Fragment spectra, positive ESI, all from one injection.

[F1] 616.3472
Major (> 10 %)	152.0701 [C8H10NO2+]; 170.0816 [C8H12NO3+]; 188.0925 [C8H14NO4+]; 313.2741 [C19H37O3+]; 314.2803; 514.2972; 532.3030 [C26H47NO8P+ loss of CH8O4]; 533.3068; 580.3260 [C27H51NO10P+ loss of 2 H2O]; 598.3367 [C27H53NO11P+ loss of H2O]; 599.3397; 616.3467 [C27H55NO12P+ (precursor)]
Minor (≤ 10 %)	104.1058 [C5H14NO+]; 137.1329 [C10H17+]; 140.0693; 206.1039; 220.0410; 224.1136 [C8H18NO6+]; 276.0603; 313.2375 [C18H33O4+]; 333.0854; 454.2995 [C21H44NO9+]; 562.3113; 581.3398; 582.3295
What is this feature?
Ion C27H55NO12P+, likely [M+H]+ of C27H54NO12P; structure open. Likely class: Glycerophospholipids. Confidence 0.83. Elutes at 8.0 min.
Candidates for C27H54NO12P [M+H]+, with the chance of each: CCCCCCCCCCCCCCCC(=O)OCC(O)COP(=O)(O)OCCNCC1(O)OCC(O)C(O)C1O (0.18); CCCCCCCCCCCCCCCC(=O)OC(CO)COP(=O)(O)OCCNCC1(O)OCC(O)C(O)C1O (0.12); none of these (0.70)

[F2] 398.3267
Major (> 10 %)	85.0279 [C4H5O2+]; 398.3282 [C23H44NO4+ (precursor)]
Minor (≤ 10 %)	86.0307; 111.1173 [C8H15+]; 112.0783; 124.9939; 125.0060; 143.0155; 145.1063; 149.1350; 166.1591 [C11H20N+]; 184.0729; 189.1640 [C14H21+]; 214.0996; 283.1440; 324.2012; 337.2046; 339.2276; 339.2459; 340.2666; 341.2634; 351.1813; 356.2349; 357.1548; 371.9846; 376.7943; 379.3017; 396.2874
What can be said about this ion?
Ion formula probably C23H44NO4+. Likely class: Fatty Acyls. Confidence 0.80. Elutes at 8.1 min.

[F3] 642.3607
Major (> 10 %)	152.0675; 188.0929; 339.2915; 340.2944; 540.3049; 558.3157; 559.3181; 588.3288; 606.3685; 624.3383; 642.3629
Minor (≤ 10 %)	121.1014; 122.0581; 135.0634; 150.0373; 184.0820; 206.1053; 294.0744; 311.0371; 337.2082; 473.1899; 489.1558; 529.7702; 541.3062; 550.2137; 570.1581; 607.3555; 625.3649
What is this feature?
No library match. Formula: undetermined. Mass differences fit 3 H2O to 588.3288. By mass alone: 121.1014 C9H13+. Elutes at 8.2 min.

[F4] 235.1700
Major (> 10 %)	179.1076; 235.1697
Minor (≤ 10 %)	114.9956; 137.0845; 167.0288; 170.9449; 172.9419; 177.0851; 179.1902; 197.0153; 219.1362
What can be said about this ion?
Ion formula probably C15H23O2+. Elutes at 8.2 min.

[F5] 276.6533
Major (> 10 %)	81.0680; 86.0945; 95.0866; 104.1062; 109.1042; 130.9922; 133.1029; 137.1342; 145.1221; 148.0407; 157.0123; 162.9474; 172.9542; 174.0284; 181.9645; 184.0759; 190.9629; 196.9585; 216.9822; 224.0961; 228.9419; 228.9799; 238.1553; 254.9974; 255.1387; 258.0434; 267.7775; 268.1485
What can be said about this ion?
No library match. Formula: undetermined. Elutes at 8.3 min.

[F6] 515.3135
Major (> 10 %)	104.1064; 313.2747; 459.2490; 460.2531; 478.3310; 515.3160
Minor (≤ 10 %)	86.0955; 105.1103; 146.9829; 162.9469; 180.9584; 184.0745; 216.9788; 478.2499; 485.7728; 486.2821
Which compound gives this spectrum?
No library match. Formula: undetermined. Mass differences fit C4H8 to 459.2490. By mass alone: 104.1064 C5H14NO+, 86.0955 C5H12N+. Elutes at 8.3 min.

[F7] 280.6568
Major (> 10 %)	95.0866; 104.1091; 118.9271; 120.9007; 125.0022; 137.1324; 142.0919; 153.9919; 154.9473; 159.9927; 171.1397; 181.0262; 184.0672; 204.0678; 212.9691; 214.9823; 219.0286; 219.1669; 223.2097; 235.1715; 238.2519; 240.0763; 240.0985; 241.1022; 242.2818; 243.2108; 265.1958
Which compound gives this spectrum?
Likely inorganic or metal-containing ion. A better scan would help confirm this. Confidence 0.70. Elutes at 8.3 min.

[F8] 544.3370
Major (> 10 %)	104.1069 [C5H14NO+]; 184.0730; 485.2661 [C23H43NaO7P+ loss of C3H9N]; 486.2679; 541.3319; 541.8333; 544.3389 [C26H52NNaO7P+ (precursor)]
Minor (≤ 10 %)	86.0962 [C5H12N+]; 105.1115; 146.9820 [C2H5NaO4P+]; 162.9479; 339.2921; 340.2962; 475.2117; 504.3499; 505.3469; 542.3318
Best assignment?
Ion C26H52NNaO7P+, likely [M+Na]+ of C26H52NO7P; structure open. Likely class: Glycerophospholipids. Confidence 0.96. Elutes at 8.5 min.

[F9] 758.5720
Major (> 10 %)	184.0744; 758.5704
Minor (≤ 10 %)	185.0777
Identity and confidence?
A weak lead: PC 34:2, C42H80NO8P, [M+H]+. Confidence 0.54. Elutes at 8.6 min.

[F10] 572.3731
Major (> 10 %)	104.1048; 184.0736 [C5H15NO4P+]; 572.3682 [C30H55NO7P+ (precursor)]
Minor (≤ 10 %)	80.9461; 86.0981; 124.9997 [C2H6O4P+]; 132.0163; 135.1222; 155.0179; 184.0402 [C11H6NO2+]; 185.0771; 241.1999; 271.1086 [C13H20O4P+]; 282.8322; 308.1324; 390.3267; 437.6860; 448.8448; 466.7234; 492.9823; 501.3058; 504.3552; 526.5171; 526.6273; 546.2871; 551.7894; 560.3058; 570.0432
Identity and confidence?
Ion C30H55NO7P+, likely [M+H]+ of C30H54NO7P; structure open. Likely class: Glycerophospholipids. Confidence 0.77. Elutes at 8.6 min.
Candidates for C30H54NO7P [M+H]+, with the chance of each: CCCCCCCCCCCCCCc1ccc(OCC(COP(=O)([O-])OCC[N+](C)(C)C)OC(C)=O)cc1 (0.07); none of these (0.93)

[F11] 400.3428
Major (> 10 %)	85.0278 [C4H5O2+]; 400.3423 [C23H46NO4+ (precursor)]
Minor (≤ 10 %)	144.1019 [C7H14NO2+]; 163.0162; 184.0753; 239.2368 [C16H31O+]; 319.1921; 331.2138; 337.2065; 339.2153; 341.2748; 398.7625
Which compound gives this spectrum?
The ion is C23H46NO4+. Likely class: Fatty Acyls. A better scan would help confirm this. Confidence 0.97. Elutes at 8.7 min.

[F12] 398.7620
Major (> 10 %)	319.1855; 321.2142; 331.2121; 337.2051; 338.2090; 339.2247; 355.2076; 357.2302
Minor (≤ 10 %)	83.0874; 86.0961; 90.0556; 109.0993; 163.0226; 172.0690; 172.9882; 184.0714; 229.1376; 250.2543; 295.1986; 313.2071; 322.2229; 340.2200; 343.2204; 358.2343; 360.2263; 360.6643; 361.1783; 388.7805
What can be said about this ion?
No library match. Formula: undetermined. By mass alone: 90.0556 C3H8NO2+, 86.0961 C5H12N+. Elutes at 9.4 min.

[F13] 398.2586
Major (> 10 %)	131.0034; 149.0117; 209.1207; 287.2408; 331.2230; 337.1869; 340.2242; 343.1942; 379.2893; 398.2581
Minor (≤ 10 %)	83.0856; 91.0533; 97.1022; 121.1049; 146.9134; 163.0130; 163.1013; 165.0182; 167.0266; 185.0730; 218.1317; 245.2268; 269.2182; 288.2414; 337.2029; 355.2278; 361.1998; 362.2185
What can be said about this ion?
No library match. Formula: undetermined. By mass alone: 97.1022 C7H13+, 83.0856 C6H11+. Elutes at 9.6 min.

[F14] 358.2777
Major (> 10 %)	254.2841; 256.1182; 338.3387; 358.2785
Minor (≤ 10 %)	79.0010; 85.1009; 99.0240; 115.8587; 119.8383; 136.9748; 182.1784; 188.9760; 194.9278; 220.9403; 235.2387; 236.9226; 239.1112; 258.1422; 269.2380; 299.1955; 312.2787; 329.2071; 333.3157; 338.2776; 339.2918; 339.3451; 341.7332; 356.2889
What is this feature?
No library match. Formula: undetermined. By mass alone: 85.1009 C6H13+. Elutes at 9.9 min.

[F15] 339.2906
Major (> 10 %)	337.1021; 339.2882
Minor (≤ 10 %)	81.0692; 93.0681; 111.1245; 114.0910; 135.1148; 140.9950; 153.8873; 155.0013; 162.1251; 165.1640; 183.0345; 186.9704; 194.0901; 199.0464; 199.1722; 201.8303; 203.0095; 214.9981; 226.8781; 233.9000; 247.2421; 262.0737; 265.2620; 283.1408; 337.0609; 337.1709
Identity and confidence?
Ion formula probably C21H39O3+. A better scan would help confirm this. Elutes at 10.3 min.

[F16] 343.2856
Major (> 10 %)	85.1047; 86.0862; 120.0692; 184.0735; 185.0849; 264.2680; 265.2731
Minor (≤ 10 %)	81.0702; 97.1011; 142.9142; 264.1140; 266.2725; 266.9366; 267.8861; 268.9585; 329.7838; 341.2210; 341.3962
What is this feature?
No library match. Formula candidates: C21H35N4+ (42% of fragment height). By mass alone: 97.1011 C7H13+, 81.0702 C6H9+. Elutes at 10.4 min.

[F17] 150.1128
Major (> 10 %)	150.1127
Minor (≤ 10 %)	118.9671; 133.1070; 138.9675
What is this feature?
Ion formula probably C6H16NO3+. Elutes at 10.5 min.

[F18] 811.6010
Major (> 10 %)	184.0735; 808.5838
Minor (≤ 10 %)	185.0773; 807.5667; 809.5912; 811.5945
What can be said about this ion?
A weak lead: PC 38:4, C46H84NO8P, [M+H]+. The selected precursor is its M+1 isotope peak. Confidence 0.68. Elutes at 10.6 min.

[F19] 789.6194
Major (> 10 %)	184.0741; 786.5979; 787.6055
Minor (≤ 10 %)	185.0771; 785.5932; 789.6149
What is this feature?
Probably PC 36:1, C44H86NO8P, as [M+H]+. The selected precursor is its M+1 isotope peak. Confidence 0.72. Elutes at 11.0 min.

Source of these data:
Organism or sample type: Mus musculus
Instrument: maXis
Treatment: poly I:C, no Streptococcus
Material: fetal liver
Dataset: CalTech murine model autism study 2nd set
